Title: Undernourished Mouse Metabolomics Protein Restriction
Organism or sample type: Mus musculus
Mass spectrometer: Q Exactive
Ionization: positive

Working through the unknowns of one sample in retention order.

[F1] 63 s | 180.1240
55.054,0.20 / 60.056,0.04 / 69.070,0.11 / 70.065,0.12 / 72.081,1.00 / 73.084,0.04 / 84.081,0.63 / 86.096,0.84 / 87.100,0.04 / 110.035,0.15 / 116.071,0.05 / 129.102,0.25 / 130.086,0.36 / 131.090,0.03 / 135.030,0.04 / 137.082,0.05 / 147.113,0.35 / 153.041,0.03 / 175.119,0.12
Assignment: Low-mass fragments fit 137.082 C6H9N4+, 129.102 C6H13N2O+, 86.096 C5H12N+, 72.081 C4H10N+. Possible markers: 86.096 (leucine or isoleucine immonium). Candidate ion formulas, none certain: C8H14N5+, score 0.28. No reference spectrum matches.

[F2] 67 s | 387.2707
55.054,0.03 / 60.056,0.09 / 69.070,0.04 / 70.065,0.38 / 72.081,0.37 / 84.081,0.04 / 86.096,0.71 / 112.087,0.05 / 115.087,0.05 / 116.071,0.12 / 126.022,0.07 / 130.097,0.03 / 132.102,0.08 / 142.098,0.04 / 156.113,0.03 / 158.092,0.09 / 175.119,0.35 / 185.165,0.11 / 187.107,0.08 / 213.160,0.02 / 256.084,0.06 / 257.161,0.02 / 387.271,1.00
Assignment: Tentatively VIR, CCC(C)C(NC(=O)C(N)C(C)C)C(=O)NC(CCCN=C(N)N)C(=O)O or a related isomer (C17H34N6O4, [M+H]+). Class: Polypeptides. Confidence 0.52.
Annotated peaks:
  55.054 = C4H7+
  69.070 = C5H9+
  70.065 = C4H8N+
  72.081 = C4H10N+
  84.081 = C5H10N+
  86.096 = C5H12N+
  112.087 = C5H10N3+
  115.087 = C5H11N2O+
  116.071 = C5H10NO2+
  130.097 = C5H12N3O+
  132.102 = C6H14NO2+
  142.098 = C6H12N3O+
  156.113 = C7H14N3O+
  158.092 = C6H12N3O2+
  175.119 = C6H15N4O2+
  185.165 = C10H21N2O+
  187.107 = C8H15N2O3+
  387.271 = C17H35N6O4+ precursor
Chance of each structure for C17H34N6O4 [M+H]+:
  VIR, CCC(C)C(NC(=O)C(N)C(C)C)C(=O)NC(CCCN=C(N)N)C(=O)O (18%)
  valylleucylarginine, CC(C)CC(NC(=O)C(N)C(C)C)C(=O)NC(CCCN=C(N)N)C(=O)O (10%)
  something else (72%)

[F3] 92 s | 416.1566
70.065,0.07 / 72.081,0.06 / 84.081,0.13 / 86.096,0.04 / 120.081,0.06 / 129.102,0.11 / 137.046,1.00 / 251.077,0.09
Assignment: Best ion formula, uncertain: C19H22N5O6+. Confidence 0.55.
Annotated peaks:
  70.065 = C4H8N+
  72.081 = C4H10N+
  84.081 = C5H10N+
  120.081 = C8H10N+
  129.102 = C6H13N2O+
  137.046 = C5H5N4O+
  251.077 = C10H11N4O4+
Chance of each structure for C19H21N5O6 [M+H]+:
  NC(Cc1ccccc1)C(=O)OCC1OC(n2cnc3c(=O)[nH]cnc32)C(O)C1O (35%)
  something else (65%)

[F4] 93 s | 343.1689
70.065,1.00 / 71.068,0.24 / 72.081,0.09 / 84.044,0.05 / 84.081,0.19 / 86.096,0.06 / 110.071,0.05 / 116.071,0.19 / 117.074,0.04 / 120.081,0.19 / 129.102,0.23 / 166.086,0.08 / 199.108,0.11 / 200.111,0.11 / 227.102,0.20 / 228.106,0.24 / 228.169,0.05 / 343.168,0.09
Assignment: Tentatively Pro-Glu-Pro, O=C(O)CCC(NC(=O)C1CCCN1)C(=O)N1CCCC1C(=O)O or a related isomer (C15H23N3O6, [M+H]+). What was isolated is the M+1 isotope of that ion. Confidence 0.65.

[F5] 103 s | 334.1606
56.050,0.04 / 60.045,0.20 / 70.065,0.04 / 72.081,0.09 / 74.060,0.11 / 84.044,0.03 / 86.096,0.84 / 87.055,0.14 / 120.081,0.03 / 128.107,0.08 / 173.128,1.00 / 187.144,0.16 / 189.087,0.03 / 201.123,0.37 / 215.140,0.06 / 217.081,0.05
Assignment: Ion C13H24N3O7+, likely [M+H]+ of C13H23N3O7; structure open. Class: Polypeptides. Confidence 1.00.
Annotated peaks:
  60.045 = C2H6NO+
  72.081 = C4H10N+
  74.060 = C3H8NO+
  86.096 = C5H12N+
  87.055 = C3H7N2O+
  128.107 = C7H14NO+
  173.128 = C8H17N2O2+
  187.144 = C9H19N2O2+
  201.123 = C9H17N2O3+
  215.140 = C10H19N2O3+
  217.081 = C8H13N2O5+
Chance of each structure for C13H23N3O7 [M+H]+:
  Ser-Leu-Asp, CC(C)CC(NC(=O)C(N)CO)C(=O)NC(CC(=O)O)C(=O)O (11%)
  Ser-Ile-Asp, CCC(C)C(NC(=O)C(N)CO)C(=O)NC(CC(=O)O)C(=O)O (3%)
  something else (86%)

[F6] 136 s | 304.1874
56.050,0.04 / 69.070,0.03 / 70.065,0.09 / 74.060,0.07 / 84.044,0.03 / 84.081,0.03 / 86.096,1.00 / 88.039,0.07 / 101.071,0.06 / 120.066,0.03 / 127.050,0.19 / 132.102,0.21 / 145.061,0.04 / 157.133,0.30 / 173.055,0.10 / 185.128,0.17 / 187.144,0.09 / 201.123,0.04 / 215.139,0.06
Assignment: Ion C13H26N3O5+, likely [M+H]+ of C13H25N3O5; structure open. Confidence 0.98.
Annotated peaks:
  70.065 = C4H8N+
  74.060 = C3H8NO+
  86.096 = C5H12N+
  88.039 = C3H6NO2+
  101.071 = C4H9N2O+
  127.050 = C5H7N2O2+
  132.102 = C6H14NO2+
  157.133 = C8H17N2O+
  173.055 = C6H9N2O4+
  185.128 = C9H17N2O2+
  187.144 = C9H19N2O2+
  215.139 = C10H19N2O3+
Chance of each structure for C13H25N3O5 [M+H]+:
  Ile-Ala-Thr, CCC(C)C(N)C(=O)NC(C)C(=O)NC(C(=O)O)C(C)O (23%)
  Ile-Thr-Ala, CCC(C)C(N)C(=O)NC(C(=O)NC(C)C(=O)O)C(C)O (4%)
  something else (73%)

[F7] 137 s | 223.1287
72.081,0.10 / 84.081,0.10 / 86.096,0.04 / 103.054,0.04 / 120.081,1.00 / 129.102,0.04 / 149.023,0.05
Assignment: Candidate ion formulas, none certain: C8H19N2O5+, score 0.86. Assuming C8H19N2O5+: peaks explained: 129.102 C6H13N2O+, 86.096 C5H12N+, 84.081 C5H10N+, 72.081 C4H10N+. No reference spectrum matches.

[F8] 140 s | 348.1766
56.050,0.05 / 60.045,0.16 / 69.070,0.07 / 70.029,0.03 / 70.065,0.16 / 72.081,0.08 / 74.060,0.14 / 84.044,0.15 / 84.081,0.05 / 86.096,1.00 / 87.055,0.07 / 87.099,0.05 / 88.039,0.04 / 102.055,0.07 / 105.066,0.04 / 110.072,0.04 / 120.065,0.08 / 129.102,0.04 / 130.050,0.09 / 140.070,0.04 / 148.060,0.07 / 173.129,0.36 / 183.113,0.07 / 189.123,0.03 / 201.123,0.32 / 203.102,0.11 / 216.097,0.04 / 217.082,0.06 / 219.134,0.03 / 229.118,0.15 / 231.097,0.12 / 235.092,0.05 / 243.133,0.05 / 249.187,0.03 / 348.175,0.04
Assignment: Tentatively Ile-Asp-Thr, CCC(C)C(N)C(=O)NC(CC(=O)O)C(=O)NC(C(=O)O)C(C)O or a related isomer (C14H25N3O7, [M+H]+). Class: Polypeptides. Confidence 0.52.
Annotated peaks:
  56.050 = C3H6N+
  60.045 = C2H6NO+
  69.070 = C5H9+
  70.065 = C4H8N+
  72.081 = C4H10N+
  74.060 = C3H8NO+
  84.044 = C4H6NO+
  84.081 = C5H10N+
  86.096 = C5H12N+
  87.055 = C3H7N2O+
  102.055 = C4H8NO2+
  105.066 = C3H9N2O2+
  110.072 = C5H8N3+
  120.065 = C4H10NO3+
  130.050 = C5H8NO3+
  148.060 = C5H10NO4+
  173.129 = C8H17N2O2+
  183.113 = C9H15N2O2+
  201.123 = C9H17N2O3+
  203.102 = C8H15N2O4+
  217.082 = C8H13N2O5+
  229.118 = C10H17N2O4+
  231.097 = C9H15N2O5+
  235.092 = C8H15N2O6+
  348.175 = C14H26N3O7+ precursor
Chance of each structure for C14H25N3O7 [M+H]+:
  Ile-Asp-Thr, CCC(C)C(N)C(=O)NC(CC(=O)O)C(=O)NC(C(=O)O)C(C)O (35%)
  Leu-Asp-Thr, CC(C)CC(N)C(=O)NC(CC(=O)O)C(=O)NC(C(=O)O)C(C)O (5%)
  something else (60%)

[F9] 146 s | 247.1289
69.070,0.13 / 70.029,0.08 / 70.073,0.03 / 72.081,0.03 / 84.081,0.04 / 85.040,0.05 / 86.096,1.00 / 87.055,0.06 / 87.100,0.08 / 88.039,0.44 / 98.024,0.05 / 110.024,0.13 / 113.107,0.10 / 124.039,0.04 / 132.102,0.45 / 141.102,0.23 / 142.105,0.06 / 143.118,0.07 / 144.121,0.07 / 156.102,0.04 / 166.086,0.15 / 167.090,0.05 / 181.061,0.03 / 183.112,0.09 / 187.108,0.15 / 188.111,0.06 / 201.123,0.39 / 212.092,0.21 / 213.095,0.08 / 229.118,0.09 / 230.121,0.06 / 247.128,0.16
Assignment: Ion C10H19N2O5+, likely [M+H]+ of C10H18N2O5; structure open. Class: Carboxylic acids and derivatives. Confidence 0.99.
Annotated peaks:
  69.070 = C5H9+
  70.029 = C3H4NO+
  85.040 = C3H5N2O+
  86.096 = C5H12N+
  87.055 = C3H7N2O+
  88.039 = C3H6NO2+
  98.024 = C4H4NO2+
  110.024 = C5H4NO2+
  113.107 = C6H13N2+
  124.039 = C6H6NO2+
  132.102 = C6H14NO2+
  141.102 = C7H13N2O+
  143.118 = C7H15N2O+
  166.086 = C9H12NO2+
  183.112 = C9H15N2O2+
  187.108 = C8H15N2O3+
  201.123 = C9H17N2O3+
  212.092 = C10H14NO4+
  229.118 = C10H17N2O4+
  247.128 = C10H19N2O5+ precursor
Chance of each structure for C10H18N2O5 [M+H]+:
  Asp-Ile, CCC(C)C(NC(=O)C(N)CC(=O)O)C(=O)O (23%)
  aspartylleucine, CC(C)CC(NC(=O)C(N)CC(=O)O)C(=O)O (15%)
  something else (62%)

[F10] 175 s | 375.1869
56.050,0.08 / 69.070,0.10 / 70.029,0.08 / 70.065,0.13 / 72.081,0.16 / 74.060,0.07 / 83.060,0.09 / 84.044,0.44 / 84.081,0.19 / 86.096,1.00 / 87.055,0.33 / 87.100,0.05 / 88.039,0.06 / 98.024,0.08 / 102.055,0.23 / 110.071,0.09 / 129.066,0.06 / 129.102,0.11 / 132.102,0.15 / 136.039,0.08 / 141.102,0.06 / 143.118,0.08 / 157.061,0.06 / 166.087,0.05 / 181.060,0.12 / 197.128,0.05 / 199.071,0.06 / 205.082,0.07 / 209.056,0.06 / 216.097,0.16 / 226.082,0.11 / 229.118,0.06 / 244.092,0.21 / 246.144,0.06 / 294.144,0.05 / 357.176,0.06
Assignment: Tentatively Asn-Glu-Ile, CCC(C)C(NC(=O)C(CCC(=O)O)NC(=O)C(N)CC(N)=O)C(=O)O or a related isomer (C15H26N4O7, [M+H]+). Class: Polypeptides. Confidence 0.52.
Annotated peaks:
  56.050 = C3H6N+
  69.070 = C5H9+
  70.029 = C3H4NO+
  70.065 = C4H8N+
  72.081 = C4H10N+
  74.060 = C3H8NO+
  83.060 = C4H7N2+
  84.044 = C4H6NO+
  84.081 = C5H10N+
  86.096 = C5H12N+
  87.055 = C3H7N2O+
  88.039 = C3H6NO2+
  98.024 = C4H4NO2+
  102.055 = C4H8NO2+
  110.071 = C5H8N3+
  129.066 = C5H9N2O2+
  129.102 = C6H13N2O+
  132.102 = C6H14NO2+
  136.039 = C7H6NO2+
  141.102 = C7H13N2O+
  143.118 = C7H15N2O+
  157.061 = C6H9N2O3+
  166.087 = C9H12NO2+
  181.060 = C8H9N2O3+
  197.128 = C10H17N2O2+
  199.071 = C8H11N2O4+
  205.082 = C7H13N2O5+
  216.097 = C8H14N3O4+
  226.082 = C9H12N3O4+
  229.118 = C10H17N2O4+
  244.092 = C9H14N3O5+
  246.144 = C10H20N3O4+
  294.144 = C14H20N3O4+
  357.176 = C15H25N4O6+
Chance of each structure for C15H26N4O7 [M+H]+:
  Asn-Glu-Ile, CCC(C)C(NC(=O)C(CCC(=O)O)NC(=O)C(N)CC(N)=O)C(=O)O (34%)
  Asn-Glu-Leu, CC(C)CC(NC(=O)C(CCC(=O)O)NC(=O)C(N)CC(N)=O)C(=O)O (3%)
  something else (63%)

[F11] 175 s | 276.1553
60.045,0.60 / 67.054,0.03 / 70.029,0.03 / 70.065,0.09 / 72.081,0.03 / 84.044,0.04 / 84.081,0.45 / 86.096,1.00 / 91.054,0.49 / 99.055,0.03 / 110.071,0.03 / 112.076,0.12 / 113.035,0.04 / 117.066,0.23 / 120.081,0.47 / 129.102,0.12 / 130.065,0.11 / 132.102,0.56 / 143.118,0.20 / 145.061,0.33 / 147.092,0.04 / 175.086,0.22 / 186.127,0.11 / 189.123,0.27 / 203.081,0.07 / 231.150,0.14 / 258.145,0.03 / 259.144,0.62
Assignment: Ion C11H22N3O5+, likely [M+H]+ of C11H21N3O5; structure open. Class: Carboxylic acids and derivatives. Confidence 0.90.
Annotated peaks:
  60.045 = C2H6NO+
  70.065 = C4H8N+
  84.044 = C4H6NO+
  84.081 = C5H10N+
  86.096 = C5H12N+
  91.054 = C7H7+
  112.076 = C6H10NO+
  113.035 = C4H5N2O2+
  117.066 = C4H9N2O2+
  120.081 = C8H10N+
  129.102 = C6H13N2O+
  130.065 = C9H8N+
  132.102 = C6H14NO2+
  143.118 = C7H15N2O+
  145.061 = C5H9N2O3+
  175.086 = C10H11N2O+
  189.123 = C8H17N2O3+
Chance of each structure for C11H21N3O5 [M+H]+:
  Ser-Gly-Leu, CC(C)CC(NC(=O)CNC(=O)C(N)CO)C(=O)O (27%)
  Ser-Gly-Ile, CCC(C)C(NC(=O)CNC(=O)C(N)CO)C(=O)O (9%)
  something else (64%)

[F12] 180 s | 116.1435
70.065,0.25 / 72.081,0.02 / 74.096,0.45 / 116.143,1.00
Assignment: Ion C7H18N+, likely [M+H]+ of C7H17N; structure open. Confidence 0.88.
Annotated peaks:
  74.096 = C4H12N+
  116.143 = C7H18N+ precursor

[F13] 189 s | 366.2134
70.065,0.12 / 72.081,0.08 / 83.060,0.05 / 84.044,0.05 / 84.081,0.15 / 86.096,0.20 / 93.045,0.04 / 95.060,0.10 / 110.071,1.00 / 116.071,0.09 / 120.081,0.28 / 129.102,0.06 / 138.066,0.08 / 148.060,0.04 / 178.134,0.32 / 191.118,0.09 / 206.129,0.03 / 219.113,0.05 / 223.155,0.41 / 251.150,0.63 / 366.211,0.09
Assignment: Ion C17H28N5O4+, likely [M+H]+ of C17H27N5O4; structure open. Class: Carboxylic acids and derivatives. Confidence 0.97.
Annotated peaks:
  70.065 = C4H8N+
  72.081 = C4H10N+
  83.060 = C4H7N2+
  84.044 = C4H6NO+
  84.081 = C5H10N+
  86.096 = C5H12N+
  95.060 = C5H7N2+
  110.071 = C5H8N3+
  116.071 = C5H10NO2+
  120.081 = C8H10N+
  129.102 = C6H13N2O+
  138.066 = C6H8N3O+
  178.134 = C10H16N3+
  191.118 = C11H15N2O+
  219.113 = C12H15N2O2+
  223.155 = C11H19N4O+
  251.150 = C12H19N4O2+
  366.211 = C17H28N5O4+ precursor
Chance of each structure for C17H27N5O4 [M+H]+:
  CCC(C)C(NC(=O)C(N)Cc1cnc[nH]1)C(=O)N1CCCC1C(=O)O (17%)
  CC(C)CC(NC(=O)C(N)Cc1cnc[nH]1)C(=O)N1CCCC1C(=O)O (16%)
  something else (67%)

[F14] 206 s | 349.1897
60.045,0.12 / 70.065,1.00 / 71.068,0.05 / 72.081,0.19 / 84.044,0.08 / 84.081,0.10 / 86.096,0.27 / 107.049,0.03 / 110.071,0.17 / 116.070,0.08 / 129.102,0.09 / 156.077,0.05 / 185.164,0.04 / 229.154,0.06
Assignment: Low-mass fragments fit 129.102 C6H13N2O+, 116.070 C5H10NO2+, 110.071 C5H8N3+, 86.096 C5H12N+, 84.081 C5H10N+, 84.044 C4H6NO+, 72.081 C4H10N+, 70.065 C4H8N+, 60.045 C2H6NO+. Possible markers: 110.071 (histidine immonium), 86.096 (leucine or isoleucine immonium), 70.065 (proline immonium). Formula: undetermined. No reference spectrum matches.

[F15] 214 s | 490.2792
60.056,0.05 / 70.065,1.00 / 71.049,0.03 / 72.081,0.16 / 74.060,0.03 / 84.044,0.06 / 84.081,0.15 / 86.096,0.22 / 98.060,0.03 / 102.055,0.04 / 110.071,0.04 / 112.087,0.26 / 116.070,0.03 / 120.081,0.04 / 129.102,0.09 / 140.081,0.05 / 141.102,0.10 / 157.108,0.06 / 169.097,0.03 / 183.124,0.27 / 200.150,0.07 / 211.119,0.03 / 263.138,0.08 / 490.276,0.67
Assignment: Low-mass fragments fit 157.108 C6H13N4O+, 141.102 C7H13N2O+, 140.081 C6H10N3O+, 129.102 C6H13N2O+, 112.087 C5H10N3+, 86.096 C5H12N+, 84.081 C5H10N+, 84.044 C4H6NO+, 72.081 C4H10N+, 70.065 C4H8N+. Possible markers: 86.096 (leucine or isoleucine immonium), 70.065 (proline immonium). Candidate ion formulas, none certain: C22H41ClN5O5+, score 0.13. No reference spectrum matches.

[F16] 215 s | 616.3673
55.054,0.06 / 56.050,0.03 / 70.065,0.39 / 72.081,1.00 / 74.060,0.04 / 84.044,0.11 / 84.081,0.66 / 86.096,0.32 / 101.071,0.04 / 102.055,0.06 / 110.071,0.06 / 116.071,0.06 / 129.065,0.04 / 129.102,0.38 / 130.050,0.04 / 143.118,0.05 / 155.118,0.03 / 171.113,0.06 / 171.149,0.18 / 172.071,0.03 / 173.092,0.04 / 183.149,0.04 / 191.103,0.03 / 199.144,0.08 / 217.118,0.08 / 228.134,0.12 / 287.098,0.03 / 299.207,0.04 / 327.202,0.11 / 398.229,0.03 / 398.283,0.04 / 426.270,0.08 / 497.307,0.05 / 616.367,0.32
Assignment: Low-mass fragments fit 171.149 C9H19N2O+, 171.113 C8H15N2O2+, 143.118 C7H15N2O+, 129.102 C6H13N2O+, 116.071 C5H10NO2+, 110.071 C5H8N3+, 102.055 C4H8NO2+, 86.096 C5H12N+, 84.081 C5H10N+, 84.044 C4H6NO+, 72.081 C4H10N+, 70.065 C4H8N+, 55.054 C4H7+. Possible markers: 86.096 (leucine or isoleucine immonium), 84.081 (lysine or pipecolate immonium), 70.065 (proline immonium). Candidate ion formulas, none certain: C30H51N5NaO7+, score 0.11. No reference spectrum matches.
